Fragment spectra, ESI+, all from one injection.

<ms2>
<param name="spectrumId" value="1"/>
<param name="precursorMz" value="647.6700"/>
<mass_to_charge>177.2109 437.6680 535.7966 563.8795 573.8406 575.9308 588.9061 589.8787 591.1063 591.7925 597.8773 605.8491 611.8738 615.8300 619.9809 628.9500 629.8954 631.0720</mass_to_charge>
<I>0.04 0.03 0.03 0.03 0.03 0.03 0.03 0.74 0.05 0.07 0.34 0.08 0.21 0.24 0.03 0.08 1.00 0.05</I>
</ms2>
Likely inorganic or metal-containing ion. Confidence 0.65. Elutes at 4136 s.

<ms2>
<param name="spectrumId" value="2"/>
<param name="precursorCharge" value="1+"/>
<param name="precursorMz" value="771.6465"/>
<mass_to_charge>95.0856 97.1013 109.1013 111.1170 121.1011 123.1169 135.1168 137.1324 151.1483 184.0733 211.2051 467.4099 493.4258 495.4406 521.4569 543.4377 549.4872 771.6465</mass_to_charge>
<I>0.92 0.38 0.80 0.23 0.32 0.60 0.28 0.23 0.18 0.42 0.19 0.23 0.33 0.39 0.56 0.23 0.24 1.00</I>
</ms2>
Fragments with one fitting formula: 151.1483 C11H19+, 137.1324 C10H17+, 135.1168 C10H15+, 123.1169 C9H15+, 121.1011 C9H13+, 111.1170 C8H15+, 109.1013 C8H13+, 97.1013 C7H13+, 95.0856 C7H11+. Elutes at 4139 s.

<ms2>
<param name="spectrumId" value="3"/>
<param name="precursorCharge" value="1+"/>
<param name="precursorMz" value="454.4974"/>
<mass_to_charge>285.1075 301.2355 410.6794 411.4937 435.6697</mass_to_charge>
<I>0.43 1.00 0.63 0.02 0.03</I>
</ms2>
Ion formula probably C30H64NO+. Elutes at 4142 s.

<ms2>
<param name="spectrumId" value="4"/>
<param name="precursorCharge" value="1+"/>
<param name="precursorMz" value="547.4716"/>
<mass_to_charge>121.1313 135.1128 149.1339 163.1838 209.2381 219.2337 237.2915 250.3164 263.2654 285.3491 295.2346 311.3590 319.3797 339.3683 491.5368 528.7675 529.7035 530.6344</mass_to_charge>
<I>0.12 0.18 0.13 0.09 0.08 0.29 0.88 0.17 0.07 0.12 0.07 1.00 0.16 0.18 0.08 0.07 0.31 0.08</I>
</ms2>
Ion formula probably C35H63O4+. Elutes at 4145 s.

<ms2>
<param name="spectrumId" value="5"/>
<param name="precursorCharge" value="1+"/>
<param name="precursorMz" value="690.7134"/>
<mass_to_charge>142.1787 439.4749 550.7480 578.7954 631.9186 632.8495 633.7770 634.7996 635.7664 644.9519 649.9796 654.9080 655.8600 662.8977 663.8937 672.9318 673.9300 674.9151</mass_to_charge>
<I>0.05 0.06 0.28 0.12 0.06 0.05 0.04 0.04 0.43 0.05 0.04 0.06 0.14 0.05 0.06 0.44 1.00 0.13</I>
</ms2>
Likely inorganic or metal-containing ion. Confidence 0.65. Elutes at 4145 s.

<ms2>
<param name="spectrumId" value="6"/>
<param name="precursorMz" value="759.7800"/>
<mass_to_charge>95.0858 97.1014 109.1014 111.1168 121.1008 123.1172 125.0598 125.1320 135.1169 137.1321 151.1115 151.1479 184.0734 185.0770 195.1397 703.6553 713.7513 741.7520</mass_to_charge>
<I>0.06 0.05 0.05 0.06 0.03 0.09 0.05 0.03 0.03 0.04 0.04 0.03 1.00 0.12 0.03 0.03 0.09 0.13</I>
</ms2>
Fragments with one fitting formula: 125.0598 C7H9O2+, 123.1172 C9H15+, 111.1168 C8H15+, 95.0858 C7H11+. Elutes at 4147 s.

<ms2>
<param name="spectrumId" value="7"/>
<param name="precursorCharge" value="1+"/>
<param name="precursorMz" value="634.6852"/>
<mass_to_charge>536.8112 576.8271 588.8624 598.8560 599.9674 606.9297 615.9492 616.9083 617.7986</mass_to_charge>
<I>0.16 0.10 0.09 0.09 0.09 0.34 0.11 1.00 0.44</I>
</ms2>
Likely inorganic or metal-containing ion. Confidence 0.65. Elutes at 4149 s.

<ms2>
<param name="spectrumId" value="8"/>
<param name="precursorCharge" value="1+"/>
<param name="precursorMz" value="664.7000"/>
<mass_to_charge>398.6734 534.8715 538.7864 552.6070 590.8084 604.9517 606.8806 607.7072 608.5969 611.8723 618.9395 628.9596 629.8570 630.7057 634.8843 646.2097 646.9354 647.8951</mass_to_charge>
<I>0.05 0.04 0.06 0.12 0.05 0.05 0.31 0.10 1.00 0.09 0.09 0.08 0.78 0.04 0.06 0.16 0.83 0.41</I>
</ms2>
Likely inorganic or metal-containing ion. Confidence 0.65. Elutes at 4151 s.

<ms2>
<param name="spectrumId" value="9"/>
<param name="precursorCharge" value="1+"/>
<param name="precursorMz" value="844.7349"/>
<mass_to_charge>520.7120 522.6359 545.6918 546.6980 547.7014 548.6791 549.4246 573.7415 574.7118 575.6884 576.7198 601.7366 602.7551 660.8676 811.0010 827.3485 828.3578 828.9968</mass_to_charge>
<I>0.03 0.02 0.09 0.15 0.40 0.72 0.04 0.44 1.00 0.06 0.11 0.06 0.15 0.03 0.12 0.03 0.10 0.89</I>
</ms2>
Ion formula probably C53H98NO6+. A better scan would help confirm this. Elutes at 4156 s.

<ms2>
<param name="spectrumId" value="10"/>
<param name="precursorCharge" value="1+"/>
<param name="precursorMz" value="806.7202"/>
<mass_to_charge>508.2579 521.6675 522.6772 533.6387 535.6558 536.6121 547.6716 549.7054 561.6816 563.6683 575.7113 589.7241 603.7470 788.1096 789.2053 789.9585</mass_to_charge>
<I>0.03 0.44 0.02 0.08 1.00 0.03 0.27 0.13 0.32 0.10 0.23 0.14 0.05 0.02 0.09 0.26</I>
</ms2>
The ion is C50H96NO6+. A better scan would help confirm this. Elutes at 4166 s.

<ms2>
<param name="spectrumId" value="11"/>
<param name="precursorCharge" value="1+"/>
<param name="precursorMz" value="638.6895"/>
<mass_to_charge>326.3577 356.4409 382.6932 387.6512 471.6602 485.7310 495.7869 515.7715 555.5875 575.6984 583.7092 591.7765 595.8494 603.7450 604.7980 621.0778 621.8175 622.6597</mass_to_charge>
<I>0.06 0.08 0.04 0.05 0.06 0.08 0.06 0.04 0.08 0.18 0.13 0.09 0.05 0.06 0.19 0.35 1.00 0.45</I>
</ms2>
Likely inorganic or metal-containing ion. Confidence 0.65. Elutes at 4170 s.

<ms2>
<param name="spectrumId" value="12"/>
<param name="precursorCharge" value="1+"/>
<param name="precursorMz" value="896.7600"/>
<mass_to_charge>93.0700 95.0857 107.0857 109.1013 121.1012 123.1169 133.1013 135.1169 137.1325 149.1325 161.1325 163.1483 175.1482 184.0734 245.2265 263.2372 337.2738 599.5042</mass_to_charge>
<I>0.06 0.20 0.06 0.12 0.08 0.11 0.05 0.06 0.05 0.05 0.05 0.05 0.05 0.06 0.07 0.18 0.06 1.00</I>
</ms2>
Fragments with one fitting formula: 161.1325 C12H17+, 135.1169 C10H15+, 123.1169 C9H15+, 121.1012 C9H13+, 109.1013 C8H13+, 107.0857 C8H11+, 95.0857 C7H11+, 93.0700 C7H9+. Elutes at 4172 s.

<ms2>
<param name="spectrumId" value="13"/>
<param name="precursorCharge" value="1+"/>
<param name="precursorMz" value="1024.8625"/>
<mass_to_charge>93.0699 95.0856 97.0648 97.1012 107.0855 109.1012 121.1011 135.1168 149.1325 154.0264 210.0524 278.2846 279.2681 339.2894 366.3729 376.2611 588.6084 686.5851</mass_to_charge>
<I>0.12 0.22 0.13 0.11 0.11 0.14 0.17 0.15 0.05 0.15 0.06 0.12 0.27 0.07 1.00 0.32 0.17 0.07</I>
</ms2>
Fragments with one fitting formula: 149.1325 C11H17+, 135.1168 C10H15+, 121.1011 C9H13+, 109.1012 C8H13+, 107.0855 C8H11+, 97.1012 C7H13+, 97.0648 C6H9O+, 95.0856 C7H11+, 93.0699 C7H9+. Elutes at 4172 s.

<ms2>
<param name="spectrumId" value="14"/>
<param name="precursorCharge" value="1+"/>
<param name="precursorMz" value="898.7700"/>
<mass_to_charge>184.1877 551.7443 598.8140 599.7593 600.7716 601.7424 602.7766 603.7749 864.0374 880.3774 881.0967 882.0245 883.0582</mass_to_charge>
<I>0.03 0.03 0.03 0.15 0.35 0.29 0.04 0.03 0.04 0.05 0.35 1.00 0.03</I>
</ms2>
Ion formula probably C57H102NO6+. The selected precursor is its M+2 isotope peak. Elutes at 4178 s.

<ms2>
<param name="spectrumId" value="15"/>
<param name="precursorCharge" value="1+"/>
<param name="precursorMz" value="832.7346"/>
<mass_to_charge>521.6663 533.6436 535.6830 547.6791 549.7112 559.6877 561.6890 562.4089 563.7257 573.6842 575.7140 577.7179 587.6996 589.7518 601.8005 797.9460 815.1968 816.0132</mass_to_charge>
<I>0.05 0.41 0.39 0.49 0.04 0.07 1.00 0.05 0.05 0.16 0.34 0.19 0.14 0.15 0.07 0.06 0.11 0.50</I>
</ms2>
The ion is C52H98NO6+. A better scan would help confirm this. Elutes at 4178 s.

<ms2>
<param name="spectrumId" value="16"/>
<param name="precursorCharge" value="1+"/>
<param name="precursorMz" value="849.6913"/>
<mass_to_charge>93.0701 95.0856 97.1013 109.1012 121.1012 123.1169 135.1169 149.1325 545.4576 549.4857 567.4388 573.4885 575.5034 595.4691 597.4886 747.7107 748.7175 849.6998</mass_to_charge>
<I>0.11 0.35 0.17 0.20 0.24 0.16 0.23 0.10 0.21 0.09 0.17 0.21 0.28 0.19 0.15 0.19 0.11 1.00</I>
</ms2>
Ion formula probably C53H94NaO6+. Elutes at 4185 s.
Fragment ions: m/z 849.6998 C53H94NaO6+ (precursor); m/z 595.4691 C37H64NaO4+; m/z 545.4576 C35H61O4+; m/z 149.1325 C11H17+; m/z 135.1169 C10H15+; m/z 123.1169 C9H15+; m/z 121.1012 C9H13+; m/z 109.1012 C8H13+; m/z 97.1013 C7H13+; m/z 95.0856 C7H11+; m/z 93.0701 C7H9+

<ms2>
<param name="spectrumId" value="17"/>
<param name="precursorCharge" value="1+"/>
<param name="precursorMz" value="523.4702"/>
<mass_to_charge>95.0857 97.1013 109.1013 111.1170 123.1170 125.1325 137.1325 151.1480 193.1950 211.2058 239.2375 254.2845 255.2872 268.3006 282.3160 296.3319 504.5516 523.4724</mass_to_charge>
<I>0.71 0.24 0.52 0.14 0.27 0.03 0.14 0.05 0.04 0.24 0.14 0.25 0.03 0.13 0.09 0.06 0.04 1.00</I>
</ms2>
Ion formula probably C33H63O4+. Elutes at 4187 s.
Fragment ions: m/z 523.4724 C33H63O4+ (precursor); m/z 239.2375 C16H31O+; m/z 211.2058 C14H27O+; m/z 193.1950 C14H25+; m/z 151.1480 C11H19+; m/z 137.1325 C10H17+; m/z 125.1325 C9H17+; m/z 123.1170 C9H15+; m/z 111.1170 C8H15+; m/z 109.1013 C8H13+; m/z 97.1013 C7H13+; m/z 95.0857 C7H11+

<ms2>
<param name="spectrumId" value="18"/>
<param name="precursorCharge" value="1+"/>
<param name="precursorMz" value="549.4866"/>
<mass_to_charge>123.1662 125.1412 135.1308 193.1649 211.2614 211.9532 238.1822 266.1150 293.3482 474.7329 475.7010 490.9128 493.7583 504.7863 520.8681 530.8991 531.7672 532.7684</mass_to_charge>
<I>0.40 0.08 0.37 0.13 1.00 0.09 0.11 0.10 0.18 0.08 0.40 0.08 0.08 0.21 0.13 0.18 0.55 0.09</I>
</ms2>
The ion is C35H65O4+. A better scan would help confirm this. Elutes at 4187 s.

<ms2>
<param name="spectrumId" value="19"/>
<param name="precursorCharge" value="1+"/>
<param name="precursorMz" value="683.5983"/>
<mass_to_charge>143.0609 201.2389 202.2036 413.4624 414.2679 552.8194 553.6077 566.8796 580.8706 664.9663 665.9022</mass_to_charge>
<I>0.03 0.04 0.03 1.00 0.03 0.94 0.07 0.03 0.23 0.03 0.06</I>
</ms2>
Ion formula probably C42H83O4S+. A better scan would help confirm this. Elutes at 4188 s.

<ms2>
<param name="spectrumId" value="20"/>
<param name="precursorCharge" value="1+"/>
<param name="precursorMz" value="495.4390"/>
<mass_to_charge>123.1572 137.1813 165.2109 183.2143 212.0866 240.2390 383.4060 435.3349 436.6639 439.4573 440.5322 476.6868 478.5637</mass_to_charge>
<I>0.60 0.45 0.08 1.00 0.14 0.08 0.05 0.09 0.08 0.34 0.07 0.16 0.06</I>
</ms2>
The ion is C31H59O4+. A better scan would help confirm this. Elutes at 4190 s.

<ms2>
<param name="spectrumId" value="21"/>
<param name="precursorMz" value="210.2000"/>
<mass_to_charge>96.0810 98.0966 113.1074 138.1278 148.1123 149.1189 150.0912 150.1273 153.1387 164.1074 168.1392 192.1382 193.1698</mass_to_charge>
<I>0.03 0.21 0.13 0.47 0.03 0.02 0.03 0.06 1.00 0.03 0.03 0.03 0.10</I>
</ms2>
Unknown. Elutes at 4190 s.

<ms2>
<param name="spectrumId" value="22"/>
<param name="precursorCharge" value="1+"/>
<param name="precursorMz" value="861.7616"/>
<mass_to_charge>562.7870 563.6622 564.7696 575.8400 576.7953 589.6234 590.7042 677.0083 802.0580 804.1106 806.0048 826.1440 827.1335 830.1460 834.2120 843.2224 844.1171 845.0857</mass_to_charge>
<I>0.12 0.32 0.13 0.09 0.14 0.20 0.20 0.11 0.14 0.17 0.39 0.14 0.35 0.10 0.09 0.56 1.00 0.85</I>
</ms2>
Ion formula probably C53H101N2O6+. This ion alone may not settle the call. Elutes at 4193 s.

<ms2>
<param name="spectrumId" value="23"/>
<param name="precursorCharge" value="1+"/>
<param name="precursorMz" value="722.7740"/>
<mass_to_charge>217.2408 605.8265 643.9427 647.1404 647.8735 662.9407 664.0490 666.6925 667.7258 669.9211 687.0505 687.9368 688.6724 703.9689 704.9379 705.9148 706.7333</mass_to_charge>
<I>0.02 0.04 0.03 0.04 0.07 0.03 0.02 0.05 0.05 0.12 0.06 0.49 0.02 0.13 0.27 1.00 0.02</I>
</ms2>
Ion formula probably C48H100NO2+. A better scan would help confirm this. Much of the strong signal is not assigned to this ion. Elutes at 4193 s.

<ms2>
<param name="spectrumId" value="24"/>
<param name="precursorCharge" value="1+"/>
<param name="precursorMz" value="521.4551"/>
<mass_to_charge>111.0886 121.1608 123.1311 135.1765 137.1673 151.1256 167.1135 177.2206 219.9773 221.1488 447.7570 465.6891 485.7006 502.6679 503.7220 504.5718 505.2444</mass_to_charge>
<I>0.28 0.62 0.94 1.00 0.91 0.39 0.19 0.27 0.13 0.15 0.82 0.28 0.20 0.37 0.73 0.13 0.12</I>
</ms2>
The ion is C33H61O4+. A better scan would help confirm this. Elutes at 4195 s.

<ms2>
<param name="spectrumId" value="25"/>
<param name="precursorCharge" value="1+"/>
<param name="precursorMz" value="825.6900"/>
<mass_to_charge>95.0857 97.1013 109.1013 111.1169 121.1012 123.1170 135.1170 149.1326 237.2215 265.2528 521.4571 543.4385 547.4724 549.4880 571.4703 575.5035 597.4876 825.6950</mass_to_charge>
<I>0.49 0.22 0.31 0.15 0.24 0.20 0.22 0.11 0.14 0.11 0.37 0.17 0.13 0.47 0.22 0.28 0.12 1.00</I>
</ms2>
Likely formula C51H94O6 ([M+Na]+, ion C51H94NaO6+). Likely class: Glycerolipids. Confidence 0.89. Elutes at 4196 s.
Fragment ions: m/z 825.6950 C51H94NaO6+ (precursor); m/z 597.4876 C37H66NaO4+; m/z 521.4571 C33H61O4+; m/z 265.2528 C18H33O+; m/z 237.2215 C16H29O+; m/z 149.1326 C11H17+; m/z 135.1170 C10H15+; m/z 123.1170 C9H15+; m/z 121.1012 C9H13+; m/z 111.1169 C8H15+; m/z 109.1013 C8H13+; m/z 97.1013 C7H13+; m/z 95.0857 C7H11+

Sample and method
Sample origin: Homo sapiens
Instrument: LTQ Orbitrap Velos
Treatment: icMERS-CoV infection
Time: 12 h
Method: lipidomics LC-MS/MS positive mode, HSS T3 column, LTQ Orbitrap Velos
Material: primary human airway epithelial cells
Project: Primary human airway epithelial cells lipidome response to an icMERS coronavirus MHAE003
